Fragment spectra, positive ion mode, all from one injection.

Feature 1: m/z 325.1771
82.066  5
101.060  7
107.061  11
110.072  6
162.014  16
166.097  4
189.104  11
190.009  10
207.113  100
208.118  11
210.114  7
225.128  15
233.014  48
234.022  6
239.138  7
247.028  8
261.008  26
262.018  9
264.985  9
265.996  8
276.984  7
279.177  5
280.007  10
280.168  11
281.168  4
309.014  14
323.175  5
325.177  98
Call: Tentative composition C16H25N2O5+. This scan alone may not settle the call. Retention time: 2.2 min.

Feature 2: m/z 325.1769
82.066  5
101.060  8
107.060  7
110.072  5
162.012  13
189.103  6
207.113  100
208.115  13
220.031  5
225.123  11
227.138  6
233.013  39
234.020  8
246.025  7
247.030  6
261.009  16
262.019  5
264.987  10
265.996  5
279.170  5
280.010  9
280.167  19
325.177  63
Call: Tentative composition C16H25N2O5+. Retention time: 2.2 min.
Peaks:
  325.177 C16H25N2O5+ precursor
  279.170 C15H23N2O3+
  227.138 C11H19N2O3+
  225.123 C11H17N2O3+
  207.113 C11H15N2O2+
  189.103 C11H13N2O+
  107.060 C6H7N2+
  101.060 C5H9O2+
  82.066 C5H8N+

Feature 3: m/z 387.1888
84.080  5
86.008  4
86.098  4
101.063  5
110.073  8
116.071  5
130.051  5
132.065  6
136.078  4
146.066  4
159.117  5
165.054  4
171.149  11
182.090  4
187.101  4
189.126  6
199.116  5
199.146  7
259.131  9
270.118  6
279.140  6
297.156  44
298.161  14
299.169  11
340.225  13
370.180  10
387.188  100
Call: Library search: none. No confident formula. By mass alone: 159.117 C12H15+, 132.065 C5H10NO3+, 130.051 C5H8NO3+, 116.071 C5H10NO2+, 84.080 C5H10N+. Retention time: 2.2 min.

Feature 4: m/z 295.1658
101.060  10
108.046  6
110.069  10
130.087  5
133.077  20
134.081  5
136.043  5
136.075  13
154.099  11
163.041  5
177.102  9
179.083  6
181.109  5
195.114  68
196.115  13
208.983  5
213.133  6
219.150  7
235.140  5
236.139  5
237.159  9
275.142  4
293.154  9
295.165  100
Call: Tentative composition C15H23N2O4+. This scan alone may not settle the call. Retention time: 2.3 min.
Peaks:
  295.165 C15H23N2O4+ precursor
  237.159 C13H21N2O2+
  219.150 C13H19N2O+
  195.114 C10H15N2O2+
  177.102 C10H13N2O+
  136.075 C8H10NO+
  133.077 C8H9N2+
  130.087 C6H12NO2+
  101.060 C5H9O2+

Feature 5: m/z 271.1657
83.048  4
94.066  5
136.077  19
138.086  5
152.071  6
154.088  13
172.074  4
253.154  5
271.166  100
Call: Ion C13H23N2O4+, likely [M+H]+ of C13H22N2O4; structure open. This scan alone may not settle the call. Retention time: 2.3 min.
Peaks:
  271.166 C13H23N2O4+ precursor
  253.154 C13H21N2O3+
  152.071 C8H10NO2+
  136.077 C8H10NO+
  94.066 C6H8N+

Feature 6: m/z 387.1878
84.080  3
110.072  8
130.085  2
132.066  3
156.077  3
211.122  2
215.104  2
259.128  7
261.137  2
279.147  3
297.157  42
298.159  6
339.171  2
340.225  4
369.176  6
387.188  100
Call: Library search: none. Tentative formulas, best first: C16H27N4O7+, score 0.37. Losses from the precursor: H2O to 369.176. By mass alone: 132.066 C5H10NO3+, 84.080 C5H10N+. Retention time: 2.3 min.

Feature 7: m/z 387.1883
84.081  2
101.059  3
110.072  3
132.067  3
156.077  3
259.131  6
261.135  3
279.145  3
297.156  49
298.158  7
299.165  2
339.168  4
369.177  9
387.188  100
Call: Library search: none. Tentative formulas, best first: C16H27N4O7+, score 0.27. Losses from the precursor: H2O to 369.177. Retention time: 2.3 min.

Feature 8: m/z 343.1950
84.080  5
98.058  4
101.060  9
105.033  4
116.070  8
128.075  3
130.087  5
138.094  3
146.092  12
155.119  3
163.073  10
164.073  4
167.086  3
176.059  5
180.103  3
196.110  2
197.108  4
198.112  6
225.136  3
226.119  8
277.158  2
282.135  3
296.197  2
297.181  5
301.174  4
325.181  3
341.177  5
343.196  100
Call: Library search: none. No confident formula. By mass alone: 116.070 C5H10NO2+, 84.080 C5H10N+. Possible markers: 84.080 (lysine or pipecolate immonium). Retention time: 2.3 min.

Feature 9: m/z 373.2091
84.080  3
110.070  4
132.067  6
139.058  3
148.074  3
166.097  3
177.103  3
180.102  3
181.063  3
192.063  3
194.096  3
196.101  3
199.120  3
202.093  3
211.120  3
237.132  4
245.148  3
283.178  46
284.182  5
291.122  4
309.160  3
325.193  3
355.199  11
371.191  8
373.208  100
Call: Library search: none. Tentative formulas, best first: C16H29N4O6+, score 0.40. Losses from the precursor: H2O to 355.199. By mass alone: 84.080 C5H10N+. Retention time: 2.4 min.

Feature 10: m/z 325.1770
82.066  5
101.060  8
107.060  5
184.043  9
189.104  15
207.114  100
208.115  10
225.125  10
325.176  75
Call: Tentative composition C16H25N2O5+. This scan alone may not settle the call. Retention time: 2.4 min.
Peaks:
  325.176 C16H25N2O5+ precursor
  225.125 C11H17N2O3+
  207.114 C11H15N2O2+
  189.104 C11H13N2O+
  107.060 C6H7N2+
  101.060 C5H9O2+
  82.066 C5H8N+

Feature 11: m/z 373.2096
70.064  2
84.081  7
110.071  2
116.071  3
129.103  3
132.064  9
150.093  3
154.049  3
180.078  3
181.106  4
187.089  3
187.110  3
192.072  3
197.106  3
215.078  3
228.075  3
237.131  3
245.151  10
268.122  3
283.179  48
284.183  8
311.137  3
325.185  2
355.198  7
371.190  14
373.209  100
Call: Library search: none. Tentative formulas, best first: C16H29N4O6+, score 0.16. Losses from the precursor: H2O to 355.198. By mass alone: 150.093 C9H12NO+, 116.071 C5H10NO2+, 84.081 C5H10N+. Retention time: 2.4 min.

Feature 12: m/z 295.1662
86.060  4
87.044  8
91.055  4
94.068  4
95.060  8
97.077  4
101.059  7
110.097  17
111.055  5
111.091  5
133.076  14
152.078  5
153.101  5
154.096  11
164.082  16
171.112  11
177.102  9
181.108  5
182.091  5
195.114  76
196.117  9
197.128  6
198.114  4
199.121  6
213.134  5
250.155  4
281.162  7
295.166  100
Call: Tentative composition C15H23N2O4+. Retention time: 2.4 min.
Peaks:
  295.166 C15H23N2O4+ precursor
  198.114 C10H16NO3+
  197.128 C10H17N2O2+
  195.114 C10H15N2O2+
  177.102 C10H13N2O+
  133.076 C8H9N2+
  111.091 C6H11N2+
  111.055 C5H7N2O+
  110.097 C7H12N+
  101.059 C5H9O2+
  97.077 C5H9N2+
  95.060 C5H7N2+
  91.055 C7H7+
  87.044 C4H7O2+
  86.060 C4H8NO+

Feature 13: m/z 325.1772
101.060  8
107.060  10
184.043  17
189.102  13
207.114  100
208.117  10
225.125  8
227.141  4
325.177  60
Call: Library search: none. Tentative formulas, best first: C16H25N2O5+, score 0.30. By mass alone: 107.060 C6H7N2+. Retention time: 2.4 min.

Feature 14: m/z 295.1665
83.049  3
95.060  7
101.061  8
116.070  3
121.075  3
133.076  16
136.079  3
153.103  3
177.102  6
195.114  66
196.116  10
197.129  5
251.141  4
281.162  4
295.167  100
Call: Tentative composition C15H23N2O4+. Retention time: 2.4 min.
Peaks:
  295.167 C15H23N2O4+ precursor
  251.141 C13H19N2O3+
  197.129 C10H17N2O2+
  195.114 C10H15N2O2+
  177.102 C10H13N2O+
  153.103 C8H13N2O+
  133.076 C8H9N2+
  116.070 C5H10NO2+
  101.061 C5H9O2+
  95.060 C5H7N2+
  83.049 C5H7O+

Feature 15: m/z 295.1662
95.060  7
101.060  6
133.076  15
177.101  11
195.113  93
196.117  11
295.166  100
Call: Tentative composition C15H23N2O4+. Retention time: 2.5 min.
Peaks:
  295.166 C15H23N2O4+ precursor
  195.113 C10H15N2O2+
  177.101 C10H13N2O+
  133.076 C8H9N2+
  101.060 C5H9O2+
  95.060 C5H7N2+

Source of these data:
Source: Homo sapiens
Instrument: maXis
Study design: Human fecal samples were collected at baseline and after ketone supplementation added to a ketogenic diet. The untargeted metabolomics design compares the same participants before and after supplementation.
Preparation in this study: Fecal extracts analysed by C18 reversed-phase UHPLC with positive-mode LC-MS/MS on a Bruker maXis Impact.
Time: post supplementation
Treatment: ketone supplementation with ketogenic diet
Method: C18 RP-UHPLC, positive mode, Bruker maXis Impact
Material: feces
Study: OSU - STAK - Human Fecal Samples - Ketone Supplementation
